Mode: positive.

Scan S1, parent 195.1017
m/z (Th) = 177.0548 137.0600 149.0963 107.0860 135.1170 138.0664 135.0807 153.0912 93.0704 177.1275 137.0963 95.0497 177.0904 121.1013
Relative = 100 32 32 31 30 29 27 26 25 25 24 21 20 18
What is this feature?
Ion formula C11H15O3+; adduct and structure open. Confidence 1.00. It comes off at 5.5 min.
Peaks: m/z 93.0704 C7H9+ | m/z 95.0497 C6H7O+ | m/z 107.0860 C8H11+ | m/z 121.1013 C9H13+ | m/z 135.0807 C9H11O+ | m/z 137.0600 C8H9O2+ | m/z 137.0963 C9H13O+ | m/z 149.0963 C10H13O+ | m/z 153.0912 C9H13O2+

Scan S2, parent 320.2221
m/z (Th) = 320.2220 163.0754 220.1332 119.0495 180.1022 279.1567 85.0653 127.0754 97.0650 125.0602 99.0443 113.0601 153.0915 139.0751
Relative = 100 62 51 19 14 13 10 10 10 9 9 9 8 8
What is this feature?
C19H30NO3+; most likely C19H29NO3 as [M+H]+. No structure assigned. Confidence 0.84. It comes off at 5.5 min.
Peaks: m/z 85.0653 C5H9O+ | m/z 97.0650 C6H9O+ | m/z 99.0443 C5H7O2+ | m/z 113.0601 C6H9O2+ | m/z 119.0495 C8H7O+ | m/z 125.0602 C7H9O2+ | m/z 127.0754 C7H11O2+ | m/z 139.0751 C8H11O2+ | m/z 153.0915 C9H13O2+ | m/z 163.0754 C10H11O2+ | m/z 180.1022 C10H14NO2+ | m/z 220.1332 C13H18NO2+ | m/z 320.2220 precursor
Candidates for C19H29NO3 [M+H]+, with the chance of each: Cc1ccc(C(=O)OCCN2C(C)(C)CC(O)CC2(C)C)cc1 (in silico) (0.11) | other (0.89)

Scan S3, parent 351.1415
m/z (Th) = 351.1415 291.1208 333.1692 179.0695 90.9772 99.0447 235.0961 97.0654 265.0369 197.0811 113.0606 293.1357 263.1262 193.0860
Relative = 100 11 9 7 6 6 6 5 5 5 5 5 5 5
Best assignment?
Tentative composition C16H24NaO7+. Confidence 0.84. It comes off at 5.6 min.
Peaks: m/z 97.0654 C6H9O+ | m/z 99.0447 C5H7O2+ | m/z 113.0606 C6H9O2+ | m/z 193.0860 C11H13O3+ | m/z 197.0811 C10H13O4+ | m/z 263.1262 C13H20NaO4+ | m/z 291.1208 C14H20NaO5+ | m/z 293.1357 C14H22NaO5+ | m/z 351.1415 precursor

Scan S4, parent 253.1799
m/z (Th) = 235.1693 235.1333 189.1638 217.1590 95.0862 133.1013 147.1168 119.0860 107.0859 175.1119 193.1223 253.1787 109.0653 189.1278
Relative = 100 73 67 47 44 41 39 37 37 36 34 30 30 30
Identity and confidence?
C15H25O3+; most likely C15H24O3 as [M+H]+. No structure assigned. Confidence 0.89. It comes off at 5.6 min.
Peaks: m/z 95.0862 C7H11+ | m/z 107.0859 C8H11+ | m/z 109.0653 C7H9O+ | m/z 119.0860 C9H11+ | m/z 133.1013 C10H13+ | m/z 147.1168 C11H15+ | m/z 175.1119 C12H15O+ | m/z 189.1278 C13H17O+ | m/z 189.1638 C14H21+ | m/z 193.1223 C12H17O2+ | m/z 217.1590 C15H21O+ | m/z 235.1693 C15H23O2+ | m/z 253.1787 precursor

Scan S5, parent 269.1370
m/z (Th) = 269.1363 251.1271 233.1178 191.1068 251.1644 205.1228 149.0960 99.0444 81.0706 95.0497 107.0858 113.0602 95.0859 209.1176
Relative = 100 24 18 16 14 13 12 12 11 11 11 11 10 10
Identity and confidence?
Precursor loses H2O to 251.1271, 2 H2O to 233.1178, CH2O2 + H2O to 205.1228, C6H10O5 to 107.0858. Low-mass fragments fit 113.0602 C6H9O2+, 107.0858 C8H11+, 99.0444 C5H7O2+, 95.0859 C7H11+, 95.0497 C6H7O+, 81.0706 C6H9+. It comes off at 5.6 min.

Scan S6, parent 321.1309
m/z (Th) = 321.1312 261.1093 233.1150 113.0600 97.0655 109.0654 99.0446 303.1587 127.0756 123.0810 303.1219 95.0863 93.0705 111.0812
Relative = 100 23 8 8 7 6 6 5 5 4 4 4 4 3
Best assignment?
C15H22NaO6+; most likely C15H22O6 as [M+Na]+. No structure assigned. Confidence 0.98. It comes off at 5.9 min.
Peaks: m/z 93.0705 C7H9+ | m/z 95.0863 C7H11+ | m/z 97.0655 C6H9O+ | m/z 99.0446 C5H7O2+ | m/z 109.0654 C7H9O+ | m/z 111.0812 C7H11O+ | m/z 113.0600 C6H9O2+ | m/z 123.0810 C8H11O+ | m/z 127.0756 C7H11O2+ | m/z 233.1150 C12H18NaO3+ | m/z 303.1219 C15H20NaO5+ | m/z 321.1312 precursor

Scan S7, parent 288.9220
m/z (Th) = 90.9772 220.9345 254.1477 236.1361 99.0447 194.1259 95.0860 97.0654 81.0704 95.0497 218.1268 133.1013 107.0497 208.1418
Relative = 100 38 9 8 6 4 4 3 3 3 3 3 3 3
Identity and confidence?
Reads as inorganic or metal-containing ion. A better scan would help confirm this. Confidence 0.78. It comes off at 6.0 min.

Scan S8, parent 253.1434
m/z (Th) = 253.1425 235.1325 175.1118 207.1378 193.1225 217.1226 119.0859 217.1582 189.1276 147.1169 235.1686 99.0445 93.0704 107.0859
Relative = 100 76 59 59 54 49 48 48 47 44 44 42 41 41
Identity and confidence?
Precursor loses H2O to 235.1325, 2 H2O to 217.1226, CH2O2 to 207.1378, C2H4O2 to 193.1225. Low-mass fragments fit 147.1169 C11H15+, 119.0859 C9H11+, 107.0859 C8H11+, 99.0445 C5H7O2+, 93.0704 C7H9+. It comes off at 6.1 min.

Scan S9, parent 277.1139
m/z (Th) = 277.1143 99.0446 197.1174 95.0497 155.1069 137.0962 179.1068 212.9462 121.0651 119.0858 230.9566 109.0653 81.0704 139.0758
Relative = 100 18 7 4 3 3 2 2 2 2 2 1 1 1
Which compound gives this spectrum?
Unassigned. It comes off at 6.2 min.

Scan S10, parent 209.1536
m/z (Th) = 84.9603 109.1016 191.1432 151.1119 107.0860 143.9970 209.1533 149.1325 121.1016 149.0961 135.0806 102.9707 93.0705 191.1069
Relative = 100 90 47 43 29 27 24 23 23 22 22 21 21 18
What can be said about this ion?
Ion formula C13H21O2+; adduct and structure open. Confidence 1.00. It comes off at 6.7 min.
Peaks: m/z 93.0705 C7H9+ | m/z 107.0860 C8H11+ | m/z 109.1016 C8H13+ | m/z 121.1016 C9H13+ | m/z 135.0806 C9H11O+ | m/z 149.0961 C10H13O+ | m/z 149.1325 C11H17+ | m/z 151.1119 C10H15O+ | m/z 191.1432 C13H19O+ | m/z 209.1533 precursor

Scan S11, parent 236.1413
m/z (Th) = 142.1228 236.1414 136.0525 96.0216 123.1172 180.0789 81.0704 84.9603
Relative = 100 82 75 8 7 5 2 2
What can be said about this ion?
Low-mass fragments fit 142.1228 C8H16NO+, 123.1172 C9H15+. It comes off at 6.7 min.

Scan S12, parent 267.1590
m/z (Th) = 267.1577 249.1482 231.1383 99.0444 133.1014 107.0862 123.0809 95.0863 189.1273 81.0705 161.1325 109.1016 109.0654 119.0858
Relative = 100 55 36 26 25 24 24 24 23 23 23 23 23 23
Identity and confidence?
Precursor loses H2O to 249.1482, 2 H2O to 231.1383. Low-mass fragments fit 161.1325 C12H17+, 133.1014 C10H13+, 123.0809 C8H11O+, 119.0858 C9H11+, 109.1016 C8H13+, 109.0654 C7H9O+, 107.0862 C8H11+, 99.0444 C5H7O2+, 95.0863 C7H11+, 81.0705 C6H9+. It comes off at 6.8 min.

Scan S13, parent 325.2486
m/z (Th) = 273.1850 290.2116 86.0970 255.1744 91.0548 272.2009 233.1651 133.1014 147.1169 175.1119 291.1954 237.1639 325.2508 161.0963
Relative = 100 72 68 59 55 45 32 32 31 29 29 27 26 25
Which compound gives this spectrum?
Ranked ion formulas (unconfirmed): C18H33N2O3+ (score 0.81, explains 72%). The first would be C18H32N2O3 as [M+H]+. Under C18H33N2O3+: peaks explained: 290.2116 C18H28NO2+, 272.2009 C18H26NO+, 175.1119 C12H15O+, 161.0963 C11H13O+, 147.1169 C11H15+, 133.1014 C10H13+, 91.0548 C7H7+, 86.0970 C5H12N+. Precursor loses H2O + NH3 to 290.2116. It comes off at 6.9 min.

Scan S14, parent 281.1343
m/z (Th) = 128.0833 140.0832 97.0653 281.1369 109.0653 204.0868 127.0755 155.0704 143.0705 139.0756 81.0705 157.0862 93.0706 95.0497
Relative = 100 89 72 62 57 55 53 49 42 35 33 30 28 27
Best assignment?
Ranked ion formulas (unconfirmed): C10H21N2O7+ (score 0.55, explains 93%). Under C10H21N2O7+: fragment formulas: 204.0868 C8H14NO5+, 157.0862 C8H13O3+, 155.0704 C8H11O3+, 143.0705 C7H11O3+, 139.0756 C8H11O2+, 127.0755 C7H11O2+, 109.0653 C7H9O+, 97.0653 C6H9O+, 95.0497 C6H7O+, 93.0706 C7H9+, 81.0705 C6H9+. It comes off at 6.9 min.

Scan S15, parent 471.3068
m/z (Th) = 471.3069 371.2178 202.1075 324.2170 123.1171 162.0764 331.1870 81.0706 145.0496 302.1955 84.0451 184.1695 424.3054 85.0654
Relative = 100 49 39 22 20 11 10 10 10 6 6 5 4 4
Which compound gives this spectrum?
Tentative composition C24H43N2O7+. Confidence 0.78. It comes off at 7.3 min.
Peaks: m/z 81.0706 C6H9+ | m/z 84.0451 C4H6NO+ | m/z 85.0654 C5H9O+ | m/z 123.1171 C9H15+ | m/z 145.0496 C6H9O4+ | m/z 162.0764 C6H12NO4+ | m/z 184.1695 C11H22NO+ | m/z 202.1075 C9H16NO4+ | m/z 324.2170 C18H30NO4+ | m/z 331.1870 C15H27N2O6+ | m/z 371.2178 C18H31N2O6+ | m/z 471.3069 precursor

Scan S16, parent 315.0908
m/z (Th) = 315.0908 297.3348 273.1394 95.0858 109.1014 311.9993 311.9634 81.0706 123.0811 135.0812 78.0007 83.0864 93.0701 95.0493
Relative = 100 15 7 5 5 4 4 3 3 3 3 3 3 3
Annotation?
Tentative composition C19H17NaOP+. This ion alone may not settle the call. It comes off at 8.5 min.

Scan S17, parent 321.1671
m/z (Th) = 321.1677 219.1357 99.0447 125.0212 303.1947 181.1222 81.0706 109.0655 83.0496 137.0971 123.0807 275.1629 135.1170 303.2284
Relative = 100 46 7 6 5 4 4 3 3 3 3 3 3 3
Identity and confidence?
Tentative composition C16H26NaO5+. Confidence 0.83. It comes off at 8.5 min.
Peaks: m/z 81.0706 C6H9+ | m/z 83.0496 C5H7O+ | m/z 99.0447 C5H7O2+ | m/z 109.0655 C7H9O+ | m/z 123.0807 C8H11O+ | m/z 125.0212 C4H6NaO3+ | m/z 135.1170 C10H15+ | m/z 137.0971 C9H13O+ | m/z 181.1222 C11H17O2+ | m/z 219.1357 C12H20NaO2+ | m/z 275.1629 C15H24NaO3+ | m/z 321.1677 precursor

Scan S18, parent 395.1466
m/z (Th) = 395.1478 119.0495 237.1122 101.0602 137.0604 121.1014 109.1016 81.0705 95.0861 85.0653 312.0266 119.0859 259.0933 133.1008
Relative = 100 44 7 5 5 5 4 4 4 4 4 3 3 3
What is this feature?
Tentative composition C21H24NaO6+. Confidence 0.71. It comes off at 9.4 min.
Peaks: m/z 81.0705 C6H9+ | m/z 85.0653 C5H9O+ | m/z 95.0861 C7H11+ | m/z 101.0602 C5H9O2+ | m/z 109.1016 C8H13+ | m/z 119.0495 C8H7O+ | m/z 119.0859 C9H11+ | m/z 121.1014 C9H13+ | m/z 133.1008 C10H13+ | m/z 137.0604 C8H9O2+ | m/z 237.1122 C13H17O4+ | m/z 395.1478 precursor
Candidates for C21H24O6 [M+Na]+, with the chance of each: Cc1ccc(C(=O)OCC(CO)(CO)COC(=O)c2ccc(C)cc2)cc1 (in silico) (0.12) | other (0.88)

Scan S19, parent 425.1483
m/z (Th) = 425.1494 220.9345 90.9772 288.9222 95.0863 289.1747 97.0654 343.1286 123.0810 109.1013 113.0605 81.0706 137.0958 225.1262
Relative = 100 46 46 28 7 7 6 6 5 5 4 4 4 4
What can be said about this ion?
Low-mass fragments fit 123.0810 C8H11O+, 113.0605 C6H9O2+, 109.1013 C8H13+, 97.0654 C6H9O+, 95.0863 C7H11+, 81.0706 C6H9+. It comes off at 9.5 min.

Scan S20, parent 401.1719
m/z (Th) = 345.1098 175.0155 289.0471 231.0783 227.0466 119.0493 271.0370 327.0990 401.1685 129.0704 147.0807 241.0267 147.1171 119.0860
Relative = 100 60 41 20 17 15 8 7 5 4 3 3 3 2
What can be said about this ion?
Ranked ion formulas (unconfirmed): C19H30O7P+ (score 0.36, explains 100%); C24H26NaO4+ (score 0.09, explains 100%). Precursor loses C4H8 to 345.1098. It comes off at 9.5 min.

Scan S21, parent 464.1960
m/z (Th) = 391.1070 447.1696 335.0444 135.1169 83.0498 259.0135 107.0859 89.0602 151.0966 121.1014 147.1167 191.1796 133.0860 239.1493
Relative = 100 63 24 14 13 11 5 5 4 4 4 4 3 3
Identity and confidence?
Low-mass fragments fit 135.1169 C10H15+, 107.0859 C8H11+, 83.0498 C5H7O+. It comes off at 9.7 min.

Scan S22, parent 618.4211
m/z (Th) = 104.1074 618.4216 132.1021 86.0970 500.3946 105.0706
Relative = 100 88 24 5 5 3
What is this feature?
Ranked ion formulas (unconfirmed): C32H60NO10+ (score 0.78, explains 84%). Low-mass fragments fit 132.1021 C6H14NO2+, 104.1074 C5H14NO+. Often a marker: 104.1074 (choline); isomers are possible. It comes off at 9.7 min.

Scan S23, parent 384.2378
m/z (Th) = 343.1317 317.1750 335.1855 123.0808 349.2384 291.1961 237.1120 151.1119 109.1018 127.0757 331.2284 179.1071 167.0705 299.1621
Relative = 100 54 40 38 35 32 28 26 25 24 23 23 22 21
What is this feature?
Tentative composition C20H34NO6+. A better scan would help confirm this. Confidence 0.81. It comes off at 9.8 min.
Peaks: m/z 109.1018 C8H13+ | m/z 123.0808 C8H11O+ | m/z 127.0757 C7H11O2+ | m/z 151.1119 C10H15O+ | m/z 167.0705 C9H11O3+ | m/z 179.1071 C11H15O2+ | m/z 237.1120 C13H17O4+ | m/z 291.1961 C18H27O3+ | m/z 317.1750 C19H25O4+ | m/z 335.1855 C19H27O5+

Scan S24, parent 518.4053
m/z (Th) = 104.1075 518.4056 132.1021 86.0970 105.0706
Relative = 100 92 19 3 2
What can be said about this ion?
Tentatively LDGCC 18:0, CCCCCCCCCCCCCCCCCC(=O)OCC(O)COC(OCC[N+](C)(C)C)C(=O)[O-] or a related isomer (C28H55NO7, [M+H]+). Confidence 0.51. It comes off at 9.8 min.
Peaks: m/z 104.1075 C5H14NO+ | m/z 132.1021 C6H14NO2+ | m/z 518.4056 precursor
Candidates for C28H55NO7 [M+H]+, with the chance of each: LDGCC 18:0, CCCCCCCCCCCCCCCCCC(=O)OCC(O)COC(OCC[N+](C)(C)C)C(=O)[O-] (0.30) | other (0.70)

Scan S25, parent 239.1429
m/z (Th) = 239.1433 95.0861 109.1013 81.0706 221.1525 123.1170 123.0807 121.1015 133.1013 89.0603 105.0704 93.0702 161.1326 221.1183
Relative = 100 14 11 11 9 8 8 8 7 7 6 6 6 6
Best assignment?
Tentative composition C17H19O+. A better scan would help confirm this. Confidence 0.74. It comes off at 9.9 min.
Peaks: m/z 81.0706 C6H9+ | m/z 93.0702 C7H9+ | m/z 95.0861 C7H11+ | m/z 105.0704 C8H9+ | m/z 109.1013 C8H13+ | m/z 121.1015 C9H13+ | m/z 123.0807 C8H11O+ | m/z 123.1170 C9H15+ | m/z 133.1013 C10H13+ | m/z 239.1433 precursor

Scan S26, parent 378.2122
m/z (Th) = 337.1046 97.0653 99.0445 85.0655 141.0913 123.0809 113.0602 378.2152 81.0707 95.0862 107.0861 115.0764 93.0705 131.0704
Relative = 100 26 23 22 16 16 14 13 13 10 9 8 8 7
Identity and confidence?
Tentative composition C17H32NO8+. Confidence 0.54. It comes off at 9.9 min.
Peaks: m/z 81.0707 C6H9+ | m/z 85.0655 C5H9O+ | m/z 93.0705 C7H9+ | m/z 95.0862 C7H11+ | m/z 97.0653 C6H9O+ | m/z 99.0445 C5H7O2+ | m/z 107.0861 C8H11+ | m/z 113.0602 C6H9O2+ | m/z 115.0764 C6H11O2+ | m/z 123.0809 C8H11O+ | m/z 131.0704 C6H11O3+ | m/z 141.0913 C8H13O2+ | m/z 378.2152 precursor
Candidates for C17H28O8 [M+NH4]+, with the chance of each: C(OCC(COCC1CO1)(COCC1CO1)COCC1CO1)C1CO1 (0.23) | other (0.77)

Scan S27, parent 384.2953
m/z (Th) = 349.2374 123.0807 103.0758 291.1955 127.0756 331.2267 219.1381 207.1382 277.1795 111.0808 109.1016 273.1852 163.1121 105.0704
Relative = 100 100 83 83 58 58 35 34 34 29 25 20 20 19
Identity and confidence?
Low-mass fragments fit 163.1121 C11H15O+, 127.0756 C7H11O2+, 123.0807 C8H11O+, 111.0808 C7H11O+, 109.1016 C8H13+, 105.0704 C8H9+, 103.0758 C5H11O2+. It comes off at 9.9 min.

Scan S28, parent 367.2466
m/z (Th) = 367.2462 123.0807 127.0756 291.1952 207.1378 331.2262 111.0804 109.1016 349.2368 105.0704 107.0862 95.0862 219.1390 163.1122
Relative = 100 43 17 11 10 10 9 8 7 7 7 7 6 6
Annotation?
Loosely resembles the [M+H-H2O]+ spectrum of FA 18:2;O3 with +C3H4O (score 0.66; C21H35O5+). Ranked ion formulas (unconfirmed): C21H35O5+ (score 0.78, explains 90%). Under C21H35O5+: main product ions: 291.1952 C18H27O3+, 219.1390 C14H19O2+, 207.1378 C13H19O2+, 163.1122 C11H15O+, 127.0756 C7H11O2+, 123.0807 C8H11O+, 111.0804 C7H11O+, 109.1016 C8H13+, 107.0862 C8H11+, 105.0704 C8H9+, 95.0862 C7H11+. Precursor loses H2O to 349.2368, 2 H2O to 331.2262. It comes off at 9.9 min.

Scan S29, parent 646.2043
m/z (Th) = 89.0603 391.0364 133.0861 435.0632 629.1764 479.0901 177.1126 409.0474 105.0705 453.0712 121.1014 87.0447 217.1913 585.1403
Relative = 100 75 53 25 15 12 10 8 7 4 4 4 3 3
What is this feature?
Low-mass fragments fit 133.0861 C6H13O3+, 105.0705 C8H9+, 89.0603 C4H9O2+. Often a marker: 133.0861 (polyethylene glycol unit), 89.0603 (polyethylene glycol unit); isomers are possible. It comes off at 9.9 min.

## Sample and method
Species named by the depositors: Lingulodinium
Mass spectrometer: Q Exactive
Run details: material: sea spray aerosol (PPL extracted); method: positive mode; setting: coastal pier, red tide bloom
Title: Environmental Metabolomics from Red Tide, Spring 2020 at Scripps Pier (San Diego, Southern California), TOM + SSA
